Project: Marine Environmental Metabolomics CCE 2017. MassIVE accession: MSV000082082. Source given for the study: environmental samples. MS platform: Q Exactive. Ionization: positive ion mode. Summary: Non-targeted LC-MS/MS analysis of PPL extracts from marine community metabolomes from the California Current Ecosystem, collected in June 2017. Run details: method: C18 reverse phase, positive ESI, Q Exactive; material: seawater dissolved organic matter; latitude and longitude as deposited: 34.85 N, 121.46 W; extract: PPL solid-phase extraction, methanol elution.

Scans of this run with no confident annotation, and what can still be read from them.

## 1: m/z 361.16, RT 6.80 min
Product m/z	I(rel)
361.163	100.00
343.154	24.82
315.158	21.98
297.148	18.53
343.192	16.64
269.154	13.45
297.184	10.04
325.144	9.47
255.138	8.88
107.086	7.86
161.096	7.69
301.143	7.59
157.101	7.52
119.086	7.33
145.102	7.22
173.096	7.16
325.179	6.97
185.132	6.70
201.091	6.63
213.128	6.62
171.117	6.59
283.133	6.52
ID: Reads as calcium adduct ion (CaC15H31NO4S+). Confidence 0.56.

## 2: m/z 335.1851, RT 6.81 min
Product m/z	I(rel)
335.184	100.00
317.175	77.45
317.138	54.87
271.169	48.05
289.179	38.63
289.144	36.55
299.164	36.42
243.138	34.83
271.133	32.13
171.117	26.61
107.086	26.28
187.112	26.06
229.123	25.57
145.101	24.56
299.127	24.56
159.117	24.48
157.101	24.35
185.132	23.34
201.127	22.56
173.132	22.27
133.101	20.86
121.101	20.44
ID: By mass alone: 173.132 C13H17+, 171.117 C13H15+, 159.117 C12H15+, 121.101 C9H13+, 107.086 C8H11+. No confident formula. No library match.

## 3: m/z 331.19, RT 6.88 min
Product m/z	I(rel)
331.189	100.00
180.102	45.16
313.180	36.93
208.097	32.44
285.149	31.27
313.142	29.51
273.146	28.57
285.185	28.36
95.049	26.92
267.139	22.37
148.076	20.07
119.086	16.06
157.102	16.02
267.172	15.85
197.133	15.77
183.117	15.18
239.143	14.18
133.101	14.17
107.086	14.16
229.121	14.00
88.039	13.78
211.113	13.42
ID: By mass alone: 119.086 C9H11+, 107.086 C8H11+, 95.049 C6H7O+, 88.039 C3H6NO2+. No confident formula. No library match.

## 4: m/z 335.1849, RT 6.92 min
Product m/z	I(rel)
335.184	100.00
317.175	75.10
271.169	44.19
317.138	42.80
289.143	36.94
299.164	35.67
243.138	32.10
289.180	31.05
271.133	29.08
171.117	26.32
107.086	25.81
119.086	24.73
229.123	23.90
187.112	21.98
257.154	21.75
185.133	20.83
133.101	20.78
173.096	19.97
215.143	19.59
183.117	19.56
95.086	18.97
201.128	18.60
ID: By mass alone: 171.117 C13H15+, 119.086 C9H11+, 107.086 C8H11+, 95.086 C7H11+. No confident formula. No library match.

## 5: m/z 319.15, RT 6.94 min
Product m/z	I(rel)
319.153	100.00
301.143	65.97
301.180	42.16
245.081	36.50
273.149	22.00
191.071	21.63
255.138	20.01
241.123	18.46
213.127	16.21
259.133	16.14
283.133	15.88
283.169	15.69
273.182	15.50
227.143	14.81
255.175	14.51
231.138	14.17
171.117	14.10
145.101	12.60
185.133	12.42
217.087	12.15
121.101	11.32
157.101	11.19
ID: By mass alone: 121.101 C9H13+. No confident formula. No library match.

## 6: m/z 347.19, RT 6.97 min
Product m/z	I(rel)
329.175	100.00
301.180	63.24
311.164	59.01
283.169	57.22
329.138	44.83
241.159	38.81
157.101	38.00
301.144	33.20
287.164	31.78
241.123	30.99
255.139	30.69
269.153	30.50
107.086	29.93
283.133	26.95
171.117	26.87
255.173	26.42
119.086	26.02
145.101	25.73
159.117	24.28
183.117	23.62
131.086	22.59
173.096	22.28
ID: By mass alone: 171.117 C13H15+, 159.117 C12H15+, 131.086 C10H11+, 119.086 C9H11+, 107.086 C8H11+. No confident formula. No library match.

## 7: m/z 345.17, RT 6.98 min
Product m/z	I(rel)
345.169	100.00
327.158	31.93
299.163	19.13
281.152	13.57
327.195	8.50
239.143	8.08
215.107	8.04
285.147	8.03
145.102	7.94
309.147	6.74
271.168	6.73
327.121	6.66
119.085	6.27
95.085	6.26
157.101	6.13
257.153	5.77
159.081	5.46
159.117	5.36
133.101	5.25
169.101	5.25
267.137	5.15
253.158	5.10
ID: By mass alone: 169.101 C13H13+, 159.117 C12H15+, 119.085 C9H11+, 95.085 C7H11+. No confident formula. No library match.

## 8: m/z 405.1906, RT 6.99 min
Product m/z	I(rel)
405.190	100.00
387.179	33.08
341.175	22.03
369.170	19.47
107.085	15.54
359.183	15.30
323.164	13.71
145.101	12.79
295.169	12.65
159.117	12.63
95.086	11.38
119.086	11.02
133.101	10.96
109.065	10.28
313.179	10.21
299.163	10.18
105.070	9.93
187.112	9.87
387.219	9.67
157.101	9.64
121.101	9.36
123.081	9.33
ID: By mass alone: 159.117 C12H15+, 123.081 C8H11O+, 121.101 C9H13+, 119.086 C9H11+, 109.065 C7H9O+, 107.085 C8H11+, 105.070 C8H9+, 95.086 C7H11+. No confident formula. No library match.

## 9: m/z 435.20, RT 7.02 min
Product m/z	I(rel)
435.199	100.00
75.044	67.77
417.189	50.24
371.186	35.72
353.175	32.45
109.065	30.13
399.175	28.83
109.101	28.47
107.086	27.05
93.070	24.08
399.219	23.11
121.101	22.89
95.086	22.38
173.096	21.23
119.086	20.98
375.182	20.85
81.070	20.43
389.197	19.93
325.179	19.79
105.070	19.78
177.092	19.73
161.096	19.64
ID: By mass alone: 121.101 C9H13+, 119.086 C9H11+, 109.101 C8H13+, 109.065 C7H9O+, 107.086 C8H11+, 105.070 C8H9+, 95.086 C7H11+, 93.070 C7H9+, 81.070 C6H9+, 75.044 C3H7O2+. No confident formula. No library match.

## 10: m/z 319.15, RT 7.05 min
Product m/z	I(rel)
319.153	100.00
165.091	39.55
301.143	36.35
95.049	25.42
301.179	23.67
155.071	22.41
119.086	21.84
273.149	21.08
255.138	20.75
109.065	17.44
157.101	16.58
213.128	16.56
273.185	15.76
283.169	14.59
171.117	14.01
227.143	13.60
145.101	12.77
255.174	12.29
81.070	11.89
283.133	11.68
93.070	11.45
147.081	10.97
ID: By mass alone: 165.091 C10H13O2+, 155.071 C8H11O3+, 119.086 C9H11+, 109.065 C7H9O+, 95.049 C6H7O+, 93.070 C7H9+, 81.070 C6H9+. No confident formula. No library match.

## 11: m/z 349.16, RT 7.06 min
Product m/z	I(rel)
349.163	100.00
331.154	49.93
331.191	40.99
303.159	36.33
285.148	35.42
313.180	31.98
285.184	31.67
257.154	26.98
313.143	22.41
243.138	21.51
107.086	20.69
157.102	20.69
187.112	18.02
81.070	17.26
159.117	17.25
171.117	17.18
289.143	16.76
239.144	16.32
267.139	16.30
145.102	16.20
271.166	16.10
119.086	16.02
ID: Reads as calcium adduct ion (CaC14H31NO4S+). Confidence 0.56.

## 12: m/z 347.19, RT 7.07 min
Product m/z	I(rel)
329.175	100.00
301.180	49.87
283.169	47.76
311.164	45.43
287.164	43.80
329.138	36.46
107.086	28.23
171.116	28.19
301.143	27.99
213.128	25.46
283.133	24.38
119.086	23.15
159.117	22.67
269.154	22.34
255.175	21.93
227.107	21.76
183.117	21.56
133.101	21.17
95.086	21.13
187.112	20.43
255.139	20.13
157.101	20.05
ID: By mass alone: 171.116 C13H15+, 159.117 C12H15+, 119.086 C9H11+, 107.086 C8H11+, 95.086 C7H11+. No confident formula. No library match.

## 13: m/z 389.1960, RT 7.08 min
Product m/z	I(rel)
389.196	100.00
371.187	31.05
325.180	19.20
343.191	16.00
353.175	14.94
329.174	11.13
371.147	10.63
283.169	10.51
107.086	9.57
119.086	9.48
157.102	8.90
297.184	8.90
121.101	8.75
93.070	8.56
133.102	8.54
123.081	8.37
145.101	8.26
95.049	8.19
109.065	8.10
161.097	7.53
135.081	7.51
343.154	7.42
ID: By mass alone: 135.081 C9H11O+, 123.081 C8H11O+, 121.101 C9H13+, 119.086 C9H11+, 109.065 C7H9O+, 107.086 C8H11+, 95.049 C6H7O+, 93.070 C7H9+. No confident formula. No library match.

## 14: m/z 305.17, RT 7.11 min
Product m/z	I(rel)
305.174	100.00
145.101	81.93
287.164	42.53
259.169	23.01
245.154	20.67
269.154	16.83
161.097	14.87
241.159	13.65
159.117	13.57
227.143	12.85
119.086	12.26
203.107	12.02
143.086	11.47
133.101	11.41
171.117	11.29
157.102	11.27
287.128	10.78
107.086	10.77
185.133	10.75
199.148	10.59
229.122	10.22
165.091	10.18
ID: Reads as calcium adduct ion (CaC13H31NO2S+). Confidence 0.53.

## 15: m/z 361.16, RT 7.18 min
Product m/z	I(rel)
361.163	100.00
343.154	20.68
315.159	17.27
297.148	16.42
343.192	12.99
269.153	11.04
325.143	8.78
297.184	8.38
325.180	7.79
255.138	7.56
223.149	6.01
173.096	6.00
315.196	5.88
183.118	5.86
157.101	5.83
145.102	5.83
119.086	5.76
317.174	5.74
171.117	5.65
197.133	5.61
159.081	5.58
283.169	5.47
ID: Reads as calcium adduct ion (CaC15H31NO4S+). Confidence 0.56.

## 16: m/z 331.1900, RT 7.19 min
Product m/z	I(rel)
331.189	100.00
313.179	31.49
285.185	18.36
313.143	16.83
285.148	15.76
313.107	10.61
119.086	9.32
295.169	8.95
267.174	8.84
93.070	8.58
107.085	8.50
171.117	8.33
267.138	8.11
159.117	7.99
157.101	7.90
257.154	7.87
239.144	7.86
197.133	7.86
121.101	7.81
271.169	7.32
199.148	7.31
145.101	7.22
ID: By mass alone: 171.117 C13H15+, 159.117 C12H15+, 121.101 C9H13+, 119.086 C9H11+, 107.085 C8H11+, 93.070 C7H9+. No confident formula. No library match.

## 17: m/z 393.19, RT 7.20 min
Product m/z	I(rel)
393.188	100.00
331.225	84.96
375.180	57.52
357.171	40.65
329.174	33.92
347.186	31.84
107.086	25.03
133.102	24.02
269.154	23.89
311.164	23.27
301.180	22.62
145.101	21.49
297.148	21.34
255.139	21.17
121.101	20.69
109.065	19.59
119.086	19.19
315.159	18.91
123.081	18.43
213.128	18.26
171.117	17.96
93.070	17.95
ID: By mass alone: 171.117 C13H15+, 123.081 C8H11O+, 121.101 C9H13+, 119.086 C9H11+, 109.065 C7H9O+, 107.086 C8H11+, 93.070 C7H9+. No confident formula. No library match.

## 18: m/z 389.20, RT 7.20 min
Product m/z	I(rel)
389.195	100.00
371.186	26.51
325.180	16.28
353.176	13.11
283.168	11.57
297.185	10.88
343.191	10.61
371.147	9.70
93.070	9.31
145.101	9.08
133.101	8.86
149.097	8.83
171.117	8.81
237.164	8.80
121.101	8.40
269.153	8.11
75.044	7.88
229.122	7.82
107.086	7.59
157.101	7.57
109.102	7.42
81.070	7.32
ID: By mass alone: 171.117 C13H15+, 149.097 C10H13O+, 121.101 C9H13+, 109.102 C8H13+, 107.086 C8H11+, 93.070 C7H9+, 81.070 C6H9+, 75.044 C3H7O2+. No confident formula. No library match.

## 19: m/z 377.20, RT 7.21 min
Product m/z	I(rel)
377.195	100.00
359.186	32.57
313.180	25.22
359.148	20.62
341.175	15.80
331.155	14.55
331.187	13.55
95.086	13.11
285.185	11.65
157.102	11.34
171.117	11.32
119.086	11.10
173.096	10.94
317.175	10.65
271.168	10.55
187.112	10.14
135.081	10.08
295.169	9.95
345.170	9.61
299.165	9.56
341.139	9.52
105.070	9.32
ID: Reads as calcium adduct ion (CaC17H36NO3Cl+). Confidence 0.52.

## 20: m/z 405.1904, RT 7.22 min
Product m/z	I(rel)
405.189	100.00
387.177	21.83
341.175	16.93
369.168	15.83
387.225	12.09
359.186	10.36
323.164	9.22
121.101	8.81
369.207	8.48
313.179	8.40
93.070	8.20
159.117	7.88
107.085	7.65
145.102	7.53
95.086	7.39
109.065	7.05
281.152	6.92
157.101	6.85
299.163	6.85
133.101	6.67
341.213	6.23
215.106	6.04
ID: By mass alone: 159.117 C12H15+, 121.101 C9H13+, 109.065 C7H9O+, 107.085 C8H11+, 95.086 C7H11+, 93.070 C7H9+. No confident formula. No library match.

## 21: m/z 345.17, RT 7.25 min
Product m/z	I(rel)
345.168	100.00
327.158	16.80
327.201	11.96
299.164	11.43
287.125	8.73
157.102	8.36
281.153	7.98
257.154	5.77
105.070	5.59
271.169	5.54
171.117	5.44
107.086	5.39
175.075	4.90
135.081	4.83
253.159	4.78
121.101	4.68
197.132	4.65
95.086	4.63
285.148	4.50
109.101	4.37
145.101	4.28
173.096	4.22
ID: By mass alone: 171.117 C13H15+, 135.081 C9H11O+, 121.101 C9H13+, 109.101 C8H13+, 107.086 C8H11+, 105.070 C8H9+, 95.086 C7H11+. No confident formula. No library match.

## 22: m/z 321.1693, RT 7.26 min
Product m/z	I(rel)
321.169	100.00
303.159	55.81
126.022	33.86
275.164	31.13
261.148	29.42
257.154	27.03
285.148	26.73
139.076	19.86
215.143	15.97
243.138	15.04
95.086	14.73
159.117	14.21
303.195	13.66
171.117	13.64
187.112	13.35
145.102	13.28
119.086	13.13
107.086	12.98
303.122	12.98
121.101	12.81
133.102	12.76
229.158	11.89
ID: By mass alone: 171.117 C13H15+, 159.117 C12H15+, 139.076 C8H11O2+, 121.101 C9H13+, 119.086 C9H11+, 107.086 C8H11+, 95.086 C7H11+. No confident formula. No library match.
